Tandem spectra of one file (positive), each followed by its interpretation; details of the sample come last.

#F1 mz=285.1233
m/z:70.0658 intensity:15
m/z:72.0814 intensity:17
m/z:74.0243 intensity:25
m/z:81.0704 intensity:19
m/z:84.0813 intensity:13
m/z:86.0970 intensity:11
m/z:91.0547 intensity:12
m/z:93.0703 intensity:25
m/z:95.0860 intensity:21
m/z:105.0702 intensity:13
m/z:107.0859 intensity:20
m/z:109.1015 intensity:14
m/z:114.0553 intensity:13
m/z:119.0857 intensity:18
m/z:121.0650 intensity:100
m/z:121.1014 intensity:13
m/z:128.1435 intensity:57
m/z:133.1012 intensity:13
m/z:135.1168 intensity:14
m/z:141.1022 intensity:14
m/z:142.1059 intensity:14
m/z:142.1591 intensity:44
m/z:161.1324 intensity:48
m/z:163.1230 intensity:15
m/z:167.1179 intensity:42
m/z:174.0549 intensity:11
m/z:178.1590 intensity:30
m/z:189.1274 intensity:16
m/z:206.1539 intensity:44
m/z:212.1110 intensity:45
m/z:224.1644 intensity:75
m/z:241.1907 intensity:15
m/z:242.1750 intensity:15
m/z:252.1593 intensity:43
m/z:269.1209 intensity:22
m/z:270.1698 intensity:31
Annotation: Best ion formula, uncertain: C16H17N2O3+. A better scan would help confirm this. Elutes at 8.2 min.

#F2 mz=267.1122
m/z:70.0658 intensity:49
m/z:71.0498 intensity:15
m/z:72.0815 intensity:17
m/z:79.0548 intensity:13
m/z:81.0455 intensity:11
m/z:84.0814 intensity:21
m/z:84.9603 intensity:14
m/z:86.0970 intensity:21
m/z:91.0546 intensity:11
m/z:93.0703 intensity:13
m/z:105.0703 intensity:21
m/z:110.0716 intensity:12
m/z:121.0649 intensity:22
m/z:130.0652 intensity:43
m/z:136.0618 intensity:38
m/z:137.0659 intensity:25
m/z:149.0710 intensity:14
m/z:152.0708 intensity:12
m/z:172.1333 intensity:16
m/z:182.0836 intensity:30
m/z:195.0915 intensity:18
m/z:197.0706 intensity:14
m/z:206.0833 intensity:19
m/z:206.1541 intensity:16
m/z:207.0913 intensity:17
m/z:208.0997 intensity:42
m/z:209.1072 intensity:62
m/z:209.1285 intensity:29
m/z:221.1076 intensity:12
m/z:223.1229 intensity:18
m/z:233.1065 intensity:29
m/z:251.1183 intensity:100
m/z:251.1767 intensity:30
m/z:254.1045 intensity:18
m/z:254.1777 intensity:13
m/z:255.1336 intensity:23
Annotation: Reads as calcium adduct ion (CaC10H19N4O2+). Estimated probability 0.51. Elutes at 8.2 min.

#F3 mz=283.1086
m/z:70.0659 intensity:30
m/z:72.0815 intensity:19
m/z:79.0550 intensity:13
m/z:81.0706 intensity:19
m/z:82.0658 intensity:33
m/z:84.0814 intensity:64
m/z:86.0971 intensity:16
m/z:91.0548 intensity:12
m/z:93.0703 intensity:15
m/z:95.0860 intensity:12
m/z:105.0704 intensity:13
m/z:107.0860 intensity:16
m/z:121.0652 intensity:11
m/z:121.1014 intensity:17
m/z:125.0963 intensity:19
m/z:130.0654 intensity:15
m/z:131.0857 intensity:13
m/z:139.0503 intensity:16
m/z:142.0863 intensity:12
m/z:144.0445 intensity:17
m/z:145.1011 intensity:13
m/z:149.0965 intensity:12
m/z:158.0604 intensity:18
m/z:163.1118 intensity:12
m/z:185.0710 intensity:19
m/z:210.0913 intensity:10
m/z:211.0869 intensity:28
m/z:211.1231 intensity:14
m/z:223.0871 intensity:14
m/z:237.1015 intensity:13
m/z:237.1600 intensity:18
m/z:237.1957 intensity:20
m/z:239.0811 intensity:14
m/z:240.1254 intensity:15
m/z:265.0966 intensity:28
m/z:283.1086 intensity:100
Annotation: Best ion formula, uncertain: C16H15N2O3+. Estimated probability 0.60. Elutes at 8.6 min.
Fragment ions: 283.1086: C16H15N2O3+ (precursor) | 265.0966: C16H13N2O2+ (H2O lost) | 239.0811: C14H11N2O2+ (C2H4O lost) | 223.0871: C14H11N2O+ (C2H4O2 lost) | 211.1231: C14H15N2+ (C2O3 lost) | 211.0869: C13H11N2O+ (C3H4O2 lost) | 210.0913: C14H12NO+ (C2H3NO2 lost) | 185.0710: C11H9N2O+ (C5H6O2 lost) | 158.0604: C10H8NO+ | 144.0445: C9H6NO+ | 139.0503: C6H7N2O2+ | 131.0857: C10H11+ | 130.0654: C9H8N+ | 121.0652: C8H9O+ | 107.0860: C8H11+ | 105.0704: C8H9+ | 93.0703: C7H9+ | 91.0548: C7H7+ | 82.0658: C5H8N+ | 81.0706: C6H9+ | 79.0550: C6H7+ | 70.0659: C4H8N+

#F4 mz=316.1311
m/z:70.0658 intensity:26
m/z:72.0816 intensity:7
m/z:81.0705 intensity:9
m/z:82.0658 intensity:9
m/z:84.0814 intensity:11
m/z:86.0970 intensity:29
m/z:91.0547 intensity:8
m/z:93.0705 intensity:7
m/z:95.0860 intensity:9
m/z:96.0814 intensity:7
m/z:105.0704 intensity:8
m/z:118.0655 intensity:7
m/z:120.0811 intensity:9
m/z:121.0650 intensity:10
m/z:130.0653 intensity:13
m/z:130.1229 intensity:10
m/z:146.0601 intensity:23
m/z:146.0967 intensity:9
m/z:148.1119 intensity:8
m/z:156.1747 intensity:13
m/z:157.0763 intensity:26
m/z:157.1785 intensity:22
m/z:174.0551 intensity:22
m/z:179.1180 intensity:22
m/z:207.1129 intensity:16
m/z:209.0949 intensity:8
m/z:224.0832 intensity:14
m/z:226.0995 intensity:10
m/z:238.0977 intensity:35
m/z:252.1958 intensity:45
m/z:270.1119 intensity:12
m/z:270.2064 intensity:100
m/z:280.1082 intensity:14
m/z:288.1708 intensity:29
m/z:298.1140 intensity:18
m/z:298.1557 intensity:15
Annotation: Fragments with one fitting formula: 157.0763 C10H9N2+, 156.1747 C10H22N+, 148.1119 C10H14N+, 146.0967 C10H12N+, 130.1229 C7H16NO+, 130.0653 C9H8N+, 121.0650 C8H9O+, 120.0811 C8H10N+, 118.0655 C8H8N+, 105.0704 C8H9+, 96.0814 C6H10N+, 95.0860 C7H11+, 93.0705 C7H9+, 91.0547 C7H7+, 86.0970 C5H12N+, 84.0814 C5H10N+, 81.0705 C6H9+. Elutes at 8.6 min.

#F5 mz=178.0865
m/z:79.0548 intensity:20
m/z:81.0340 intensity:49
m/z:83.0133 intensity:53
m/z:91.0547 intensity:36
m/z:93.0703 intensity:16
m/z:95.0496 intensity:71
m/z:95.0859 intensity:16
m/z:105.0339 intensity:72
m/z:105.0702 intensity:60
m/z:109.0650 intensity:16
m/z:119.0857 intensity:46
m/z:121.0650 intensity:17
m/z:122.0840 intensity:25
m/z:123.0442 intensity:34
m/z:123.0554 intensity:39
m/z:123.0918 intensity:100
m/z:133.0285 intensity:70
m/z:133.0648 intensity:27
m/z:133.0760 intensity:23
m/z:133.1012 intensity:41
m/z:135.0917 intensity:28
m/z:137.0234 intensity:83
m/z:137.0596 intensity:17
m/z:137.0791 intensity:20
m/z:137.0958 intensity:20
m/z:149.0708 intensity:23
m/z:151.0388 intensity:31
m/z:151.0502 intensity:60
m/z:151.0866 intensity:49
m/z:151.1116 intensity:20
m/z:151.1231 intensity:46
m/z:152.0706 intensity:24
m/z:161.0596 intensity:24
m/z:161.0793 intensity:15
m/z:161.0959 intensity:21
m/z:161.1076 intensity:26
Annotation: Composition C10H12NO2+; not identified further. A better scan would help confirm this. Estimated probability 0.94. Elutes at 8.7 min.
Fragment ions: 161.0596: C10H9O2+ (NH3 lost) | 152.0706: C8H10NO2+ (C2H2 lost) | 137.0596: C8H9O2+ (C2H3N lost) | 133.0648: C9H9O+ (CH3NO lost) | 133.0285: C8H5O2+ (C2H7N lost) | 123.0442: C7H7O2+ (C3H5N lost) | 121.0650: C8H9O+ (C2H3NO lost) | 119.0857: C9H11+ (CHNO2 lost) | 109.0650: C7H9O+ (C3H3NO lost) | 105.0702: C8H9+ (C2H3NO2 lost) | 105.0339: C7H5O+ (C3H7NO lost) | 95.0859: C7H11+ (C3HNO2 lost) | 95.0496: C6H7O+ (C4H5NO lost) | 93.0703: C7H9+ (C3H3NO2 lost) | 91.0547: C7H7+ (C3H5NO2 lost) | 83.0133: C4H3O2+ (C6H9N lost) | 81.0340: C5H5O+ (C5H7NO lost) | 79.0548: C6H7+ (C4H5NO2 lost)

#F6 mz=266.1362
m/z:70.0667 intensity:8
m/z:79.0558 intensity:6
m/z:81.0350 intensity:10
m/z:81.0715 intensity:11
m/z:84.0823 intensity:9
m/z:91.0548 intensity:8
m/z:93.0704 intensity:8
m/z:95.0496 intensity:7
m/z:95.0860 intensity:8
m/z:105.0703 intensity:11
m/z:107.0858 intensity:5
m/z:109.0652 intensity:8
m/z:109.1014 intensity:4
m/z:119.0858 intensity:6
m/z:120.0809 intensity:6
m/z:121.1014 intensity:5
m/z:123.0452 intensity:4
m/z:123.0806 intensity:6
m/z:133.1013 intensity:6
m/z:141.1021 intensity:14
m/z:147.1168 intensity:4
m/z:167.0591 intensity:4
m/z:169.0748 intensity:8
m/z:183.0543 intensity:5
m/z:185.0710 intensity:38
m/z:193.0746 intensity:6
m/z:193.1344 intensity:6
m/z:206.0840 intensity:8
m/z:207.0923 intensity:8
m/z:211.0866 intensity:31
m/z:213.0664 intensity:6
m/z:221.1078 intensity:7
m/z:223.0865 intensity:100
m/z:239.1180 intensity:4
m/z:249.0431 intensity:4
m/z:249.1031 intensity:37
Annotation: Fragments with one fitting formula: 141.1021 C7H13N2O+, 123.0806 C8H11O+, 109.0652 C7H9O+, 107.0858 C8H11+, 95.0860 C7H11+, 95.0496 C6H7O+, 93.0704 C7H9+. Elutes at 8.8 min.

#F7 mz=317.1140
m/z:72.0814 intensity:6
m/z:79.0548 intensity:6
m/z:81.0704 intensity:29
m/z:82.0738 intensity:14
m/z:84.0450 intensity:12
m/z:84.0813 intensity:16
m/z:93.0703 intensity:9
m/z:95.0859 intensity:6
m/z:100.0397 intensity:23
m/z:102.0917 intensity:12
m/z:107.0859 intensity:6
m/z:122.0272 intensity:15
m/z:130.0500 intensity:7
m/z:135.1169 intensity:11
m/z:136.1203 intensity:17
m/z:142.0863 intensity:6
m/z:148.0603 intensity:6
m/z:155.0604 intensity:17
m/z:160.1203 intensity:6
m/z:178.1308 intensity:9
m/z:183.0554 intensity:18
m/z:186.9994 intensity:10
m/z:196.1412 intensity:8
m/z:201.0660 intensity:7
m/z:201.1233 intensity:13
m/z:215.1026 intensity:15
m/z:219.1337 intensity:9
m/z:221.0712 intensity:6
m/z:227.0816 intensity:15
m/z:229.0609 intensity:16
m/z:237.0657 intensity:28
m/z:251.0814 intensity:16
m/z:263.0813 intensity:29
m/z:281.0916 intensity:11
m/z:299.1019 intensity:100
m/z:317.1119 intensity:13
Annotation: Ion C16H17N2O5+, likely [M+H]+ of C16H16N2O5; structure open. A better scan would help confirm this. Estimated probability 0.73. Elutes at 8.8 min.
Fragment ions: 317.1119: C16H17N2O5+ (precursor) | 281.0916: C16H13N2O3+ (2 H2O lost) | 263.0813: C16H11N2O2+ (3 H2O lost) | 251.0814: C15H11N2O2+ (CH6O3 lost) | 237.0657: C14H9N2O2+ (C2H8O3 lost) | 229.0609: C12H9N2O3+ (C4H8O2 lost) | 227.0816: C13H11N2O2+ (C3H6O3 lost) | 221.0712: C14H9N2O+ (C2H8O4 lost) | 201.0660: C11H9N2O2+ | 183.0554: C11H7N2O+ | 155.0604: C10H7N2+ | 148.0603: C5H10NO4+ | 142.0863: C7H12NO2+ | 130.0500: C5H8NO3+ | 107.0859: C8H11+ | 100.0397: C4H6NO2+ | 95.0859: C7H11+ | 93.0703: C7H9+ | 84.0813: C5H10N+ | 84.0450: C4H6NO+ | 81.0704: C6H9+ | 79.0548: C6H7+ | 72.0814: C4H10N+

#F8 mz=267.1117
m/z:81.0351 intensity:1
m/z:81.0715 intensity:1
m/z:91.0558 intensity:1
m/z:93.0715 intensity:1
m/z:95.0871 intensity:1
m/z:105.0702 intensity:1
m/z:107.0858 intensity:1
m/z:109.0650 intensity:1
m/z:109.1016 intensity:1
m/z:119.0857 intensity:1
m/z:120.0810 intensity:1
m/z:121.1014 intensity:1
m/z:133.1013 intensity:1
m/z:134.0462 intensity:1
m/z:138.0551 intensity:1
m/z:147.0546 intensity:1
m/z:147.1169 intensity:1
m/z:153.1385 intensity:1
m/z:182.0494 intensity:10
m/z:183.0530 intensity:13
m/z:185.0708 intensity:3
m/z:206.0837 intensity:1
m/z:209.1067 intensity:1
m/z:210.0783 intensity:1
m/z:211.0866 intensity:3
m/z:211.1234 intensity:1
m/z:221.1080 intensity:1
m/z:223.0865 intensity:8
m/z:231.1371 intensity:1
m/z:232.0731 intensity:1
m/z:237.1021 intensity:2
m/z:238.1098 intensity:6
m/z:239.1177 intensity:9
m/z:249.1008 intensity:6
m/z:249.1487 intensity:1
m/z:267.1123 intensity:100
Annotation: Reads as calcium adduct ion (CaC10H22NO3Na+). Estimated probability 0.58. Elutes at 8.8 min.

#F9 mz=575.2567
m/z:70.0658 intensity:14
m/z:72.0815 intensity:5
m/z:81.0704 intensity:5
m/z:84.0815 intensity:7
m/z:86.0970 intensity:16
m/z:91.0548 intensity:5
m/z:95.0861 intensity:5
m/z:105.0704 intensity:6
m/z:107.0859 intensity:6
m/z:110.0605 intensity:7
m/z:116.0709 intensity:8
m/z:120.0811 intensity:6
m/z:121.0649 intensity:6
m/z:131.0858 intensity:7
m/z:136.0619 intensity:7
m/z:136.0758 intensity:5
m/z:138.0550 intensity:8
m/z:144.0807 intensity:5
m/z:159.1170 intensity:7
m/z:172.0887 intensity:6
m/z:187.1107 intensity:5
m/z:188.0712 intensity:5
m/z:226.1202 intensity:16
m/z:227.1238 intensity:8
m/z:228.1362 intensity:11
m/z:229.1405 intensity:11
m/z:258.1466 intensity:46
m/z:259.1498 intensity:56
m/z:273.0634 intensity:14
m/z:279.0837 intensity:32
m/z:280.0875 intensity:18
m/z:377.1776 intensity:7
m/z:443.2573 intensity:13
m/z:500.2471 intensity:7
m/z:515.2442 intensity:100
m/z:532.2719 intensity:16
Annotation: Fragments with one fitting formula: 159.1170 C12H15+, 144.0807 C10H10N+, 138.0550 C7H8NO2+, 136.0758 C8H10NO+, 136.0619 C5H6N5+, 131.0858 C10H11+, 121.0649 C8H9O+, 120.0811 C8H10N+, 116.0709 C5H10NO2+, 110.0605 C6H8NO+, 107.0859 C8H11+, 105.0704 C8H9+, 95.0861 C7H11+, 86.0970 C5H12N+, 81.0704 C6H9+. Elutes at 8.9 min.

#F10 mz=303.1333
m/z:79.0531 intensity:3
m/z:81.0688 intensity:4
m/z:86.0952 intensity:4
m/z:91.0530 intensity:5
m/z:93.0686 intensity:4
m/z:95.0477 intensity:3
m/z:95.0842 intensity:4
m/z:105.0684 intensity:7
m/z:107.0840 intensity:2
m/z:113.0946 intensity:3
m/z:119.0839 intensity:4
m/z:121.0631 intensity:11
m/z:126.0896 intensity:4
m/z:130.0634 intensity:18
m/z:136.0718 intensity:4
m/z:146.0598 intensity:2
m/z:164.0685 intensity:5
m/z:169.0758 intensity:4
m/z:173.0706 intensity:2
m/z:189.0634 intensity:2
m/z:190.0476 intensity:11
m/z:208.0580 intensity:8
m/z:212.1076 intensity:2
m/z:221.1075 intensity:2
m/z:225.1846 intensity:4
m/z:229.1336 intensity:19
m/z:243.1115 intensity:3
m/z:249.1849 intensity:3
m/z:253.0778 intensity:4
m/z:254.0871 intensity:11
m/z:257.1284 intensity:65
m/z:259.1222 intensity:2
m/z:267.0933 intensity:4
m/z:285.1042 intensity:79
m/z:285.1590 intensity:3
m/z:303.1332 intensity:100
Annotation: Mass differences fit CH2O2 to 257.1284, C2H2O3 to 229.1336. Elutes at 9.0 min.

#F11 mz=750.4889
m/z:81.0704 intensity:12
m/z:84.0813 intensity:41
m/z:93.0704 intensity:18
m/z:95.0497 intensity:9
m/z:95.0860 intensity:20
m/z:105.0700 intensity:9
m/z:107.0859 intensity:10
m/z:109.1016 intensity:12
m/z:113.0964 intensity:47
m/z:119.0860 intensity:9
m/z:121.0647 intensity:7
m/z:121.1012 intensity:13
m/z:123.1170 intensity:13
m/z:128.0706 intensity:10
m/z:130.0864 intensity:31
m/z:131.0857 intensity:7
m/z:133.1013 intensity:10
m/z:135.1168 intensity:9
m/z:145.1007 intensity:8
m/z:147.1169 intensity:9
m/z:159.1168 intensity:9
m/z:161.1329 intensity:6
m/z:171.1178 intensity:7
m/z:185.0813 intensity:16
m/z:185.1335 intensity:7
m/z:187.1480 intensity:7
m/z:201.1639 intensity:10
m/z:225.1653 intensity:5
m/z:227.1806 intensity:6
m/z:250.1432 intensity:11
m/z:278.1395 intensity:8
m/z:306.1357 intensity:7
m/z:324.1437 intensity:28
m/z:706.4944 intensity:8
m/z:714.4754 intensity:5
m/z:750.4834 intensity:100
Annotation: Fragments with one fitting formula: 161.1329 C12H17+, 159.1168 C12H15+, 147.1169 C11H15+, 135.1168 C10H15+, 133.1013 C10H13+, 131.0857 C10H11+, 130.0864 C6H12NO2+, 128.0706 C6H10NO2+, 123.1170 C9H15+, 121.1012 C9H13+, 121.0647 C8H9O+, 119.0860 C9H11+, 113.0964 C7H13O+, 109.1016 C8H13+, 107.0859 C8H11+, 105.0700 C8H9+, 95.0860 C7H11+, 95.0497 C6H7O+, 93.0704 C7H9+, 84.0813 C5H10N+, 81.0704 C6H9+. Elutes at 9.3 min.

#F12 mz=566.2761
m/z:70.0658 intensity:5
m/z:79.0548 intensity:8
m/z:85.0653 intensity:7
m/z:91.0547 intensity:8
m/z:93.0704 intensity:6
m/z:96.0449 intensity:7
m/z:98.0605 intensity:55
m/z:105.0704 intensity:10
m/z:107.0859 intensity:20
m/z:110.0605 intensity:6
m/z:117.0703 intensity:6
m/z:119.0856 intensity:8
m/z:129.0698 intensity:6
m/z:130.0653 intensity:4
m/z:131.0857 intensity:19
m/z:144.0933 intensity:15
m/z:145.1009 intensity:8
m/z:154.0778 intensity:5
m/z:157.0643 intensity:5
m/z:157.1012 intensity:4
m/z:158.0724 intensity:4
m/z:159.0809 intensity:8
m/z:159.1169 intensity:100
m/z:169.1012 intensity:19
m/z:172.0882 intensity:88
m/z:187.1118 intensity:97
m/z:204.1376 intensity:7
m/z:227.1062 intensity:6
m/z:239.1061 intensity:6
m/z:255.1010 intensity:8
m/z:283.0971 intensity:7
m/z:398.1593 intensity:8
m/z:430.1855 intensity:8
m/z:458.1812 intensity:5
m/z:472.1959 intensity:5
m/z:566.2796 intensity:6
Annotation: Candidate ion formulas, none certain: C32H40NO8+ (94% of fragment height). Fragments with one fitting formula: 169.1012 C13H13+, 159.1169 C12H15+, 145.1009 C11H13+, 131.0857 C10H11+, 129.0698 C10H9+, 119.0856 C9H11+, 117.0703 C9H9+, 110.0605 C6H8NO+, 107.0859 C8H11+, 105.0704 C8H9+, 98.0605 C5H8NO+, 96.0449 C5H6NO+, 93.0704 C7H9+, 91.0547 C7H7+, 85.0653 C5H9O+, 79.0548 C6H7+. Elutes at 9.4 min.

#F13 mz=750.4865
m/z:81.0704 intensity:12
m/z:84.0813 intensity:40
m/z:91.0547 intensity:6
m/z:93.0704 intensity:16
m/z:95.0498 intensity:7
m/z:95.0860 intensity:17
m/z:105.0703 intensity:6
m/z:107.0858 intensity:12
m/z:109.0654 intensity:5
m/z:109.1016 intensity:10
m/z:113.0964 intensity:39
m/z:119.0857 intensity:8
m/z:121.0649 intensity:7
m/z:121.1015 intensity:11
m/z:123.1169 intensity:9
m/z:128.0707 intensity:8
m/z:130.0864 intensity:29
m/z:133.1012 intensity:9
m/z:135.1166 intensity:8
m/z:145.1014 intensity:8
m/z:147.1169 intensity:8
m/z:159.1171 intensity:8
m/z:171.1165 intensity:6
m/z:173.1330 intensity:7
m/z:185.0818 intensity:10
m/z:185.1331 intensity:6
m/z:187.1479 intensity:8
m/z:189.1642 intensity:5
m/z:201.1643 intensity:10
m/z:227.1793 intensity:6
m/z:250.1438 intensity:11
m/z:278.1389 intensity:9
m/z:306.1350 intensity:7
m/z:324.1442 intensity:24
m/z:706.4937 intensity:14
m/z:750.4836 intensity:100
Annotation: Candidate ion formulas, none certain: C38H69N3NaO10+ (95% of fragment height); C45H69NO6P+ (95% of fragment height). Top candidate: [M+Na]+ of C38H69N3O10. Under C38H69N3NaO10+: main product ions: 324.1442 C16H22NO6+, 306.1350 C16H20NO5+, 278.1389 C15H20NO4+, 250.1438 C14H20NO3+, 227.1793 C17H23+, 201.1643 C15H21+, 189.1642 C14H21+, 187.1479 C14H19+, 185.1331 C14H17+, 185.0818 C9H13O4+, 173.1330 C13H17+, 171.1165 C13H15+, 159.1171 C12H15+, 147.1169 C11H15+, 145.1014 C11H13+, 135.1166 C10H15+, 133.1012 C10H13+, 130.0864 C6H12NO2+, 128.0707 C6H10NO2+, 123.1169 C9H15+, 121.1015 C9H13+, 121.0649 C8H9O+, 119.0857 C9H11+, 113.0964 C7H13O+, 109.1016 C8H13+, 109.0654 C7H9O+, 107.0858 C8H11+, 105.0703 C8H9+, 95.0860 C7H11+, 95.0498 C6H7O+, 93.0704 C7H9+, 91.0547 C7H7+, 84.0813 C5H10N+, 81.0704 C6H9+. Elutes at 9.4 min.

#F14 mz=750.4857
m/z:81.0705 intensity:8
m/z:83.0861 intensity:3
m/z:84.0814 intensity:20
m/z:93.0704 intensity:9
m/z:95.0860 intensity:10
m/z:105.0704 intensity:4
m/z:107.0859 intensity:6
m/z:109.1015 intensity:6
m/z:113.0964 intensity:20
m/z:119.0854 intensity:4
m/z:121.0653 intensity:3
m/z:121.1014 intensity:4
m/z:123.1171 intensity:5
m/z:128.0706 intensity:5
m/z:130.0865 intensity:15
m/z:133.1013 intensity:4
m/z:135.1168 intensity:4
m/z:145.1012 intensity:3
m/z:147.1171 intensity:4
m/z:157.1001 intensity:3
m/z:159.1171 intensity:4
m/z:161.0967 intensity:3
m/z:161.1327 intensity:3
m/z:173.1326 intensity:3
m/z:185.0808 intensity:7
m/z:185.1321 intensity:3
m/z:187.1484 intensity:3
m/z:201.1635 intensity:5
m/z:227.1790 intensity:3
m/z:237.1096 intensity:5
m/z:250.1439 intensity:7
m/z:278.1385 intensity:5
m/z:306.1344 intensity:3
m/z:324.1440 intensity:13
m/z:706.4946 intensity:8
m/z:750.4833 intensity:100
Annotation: Fragments with one fitting formula: 173.1326 C13H17+, 161.1327 C12H17+, 159.1171 C12H15+, 147.1171 C11H15+, 145.1012 C11H13+, 135.1168 C10H15+, 133.1013 C10H13+, 130.0865 C6H12NO2+, 128.0706 C6H10NO2+, 123.1171 C9H15+, 121.1014 C9H13+, 121.0653 C8H9O+, 119.0854 C9H11+, 113.0964 C7H13O+, 109.1015 C8H13+, 107.0859 C8H11+, 105.0704 C8H9+, 95.0860 C7H11+, 93.0704 C7H9+, 84.0814 C5H10N+, 83.0861 C6H11+. Elutes at 9.5 min.

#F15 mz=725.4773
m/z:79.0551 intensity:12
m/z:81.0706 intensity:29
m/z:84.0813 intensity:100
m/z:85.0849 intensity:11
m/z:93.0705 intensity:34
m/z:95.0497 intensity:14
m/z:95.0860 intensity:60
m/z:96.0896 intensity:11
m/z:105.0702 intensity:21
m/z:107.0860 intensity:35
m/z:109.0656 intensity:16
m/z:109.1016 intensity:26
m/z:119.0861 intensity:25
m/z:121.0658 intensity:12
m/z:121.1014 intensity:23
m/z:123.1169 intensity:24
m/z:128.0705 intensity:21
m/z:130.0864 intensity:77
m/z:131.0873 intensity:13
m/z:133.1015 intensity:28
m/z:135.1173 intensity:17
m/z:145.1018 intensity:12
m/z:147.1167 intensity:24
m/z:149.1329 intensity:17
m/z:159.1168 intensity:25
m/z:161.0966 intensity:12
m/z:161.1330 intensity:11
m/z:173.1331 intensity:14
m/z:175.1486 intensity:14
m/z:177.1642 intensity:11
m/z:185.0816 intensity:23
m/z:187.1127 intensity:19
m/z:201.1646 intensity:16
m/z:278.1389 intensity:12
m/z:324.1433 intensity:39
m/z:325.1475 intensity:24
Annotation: Fragments with one fitting formula: 173.1331 C13H17+, 161.1330 C12H17+, 159.1168 C12H15+, 149.1329 C11H17+, 147.1167 C11H15+, 145.1018 C11H13+, 135.1173 C10H15+, 133.1015 C10H13+, 130.0864 C6H12NO2+, 128.0705 C6H10NO2+, 123.1169 C9H15+, 121.1014 C9H13+, 119.0861 C9H11+, 109.1016 C8H13+, 107.0860 C8H11+, 105.0702 C8H9+, 95.0860 C7H11+, 95.0497 C6H7O+, 93.0705 C7H9+, 84.0813 C5H10N+. Elutes at 9.5 min.

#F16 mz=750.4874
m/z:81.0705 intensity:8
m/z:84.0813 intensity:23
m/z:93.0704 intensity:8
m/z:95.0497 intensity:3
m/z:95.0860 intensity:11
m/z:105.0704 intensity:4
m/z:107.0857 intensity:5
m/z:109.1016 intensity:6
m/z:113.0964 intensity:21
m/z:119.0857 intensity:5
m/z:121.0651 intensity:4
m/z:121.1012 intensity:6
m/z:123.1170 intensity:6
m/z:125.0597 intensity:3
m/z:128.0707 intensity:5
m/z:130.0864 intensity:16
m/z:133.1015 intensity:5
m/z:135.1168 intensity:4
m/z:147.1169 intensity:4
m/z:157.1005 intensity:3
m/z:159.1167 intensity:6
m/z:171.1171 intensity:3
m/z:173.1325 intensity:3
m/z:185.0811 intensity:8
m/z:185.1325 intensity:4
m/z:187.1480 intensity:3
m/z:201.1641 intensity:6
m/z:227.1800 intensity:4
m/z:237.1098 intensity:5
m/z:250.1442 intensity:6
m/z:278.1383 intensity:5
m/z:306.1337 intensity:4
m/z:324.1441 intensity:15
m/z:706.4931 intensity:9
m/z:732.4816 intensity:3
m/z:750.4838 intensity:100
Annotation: Fragments with one fitting formula: 173.1325 C13H17+, 171.1171 C13H15+, 159.1167 C12H15+, 147.1169 C11H15+, 135.1168 C10H15+, 133.1015 C10H13+, 130.0864 C6H12NO2+, 128.0707 C6H10NO2+, 125.0597 C7H9O2+, 123.1170 C9H15+, 121.1012 C9H13+, 121.0651 C8H9O+, 119.0857 C9H11+, 113.0964 C7H13O+, 109.1016 C8H13+, 107.0857 C8H11+, 105.0704 C8H9+, 95.0860 C7H11+, 95.0497 C6H7O+, 93.0704 C7H9+, 84.0813 C5H10N+, 81.0705 C6H9+. Elutes at 9.6 min.

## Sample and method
Acquired on: Q Exactive
Study design: Streptomyces scabiei 87.22 was grown on three media (modified MYM, YMS and OBA) and extracted with ethyl acetate. Medium-only controls were run alongside cultures to separate strain metabolites from medium background.
Medium: modified MYM agar
Extract: ethyl acetate
Run type: medium control
Data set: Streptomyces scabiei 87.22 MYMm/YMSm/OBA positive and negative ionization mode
Tags: plant pathogen Streptomyces scabiei
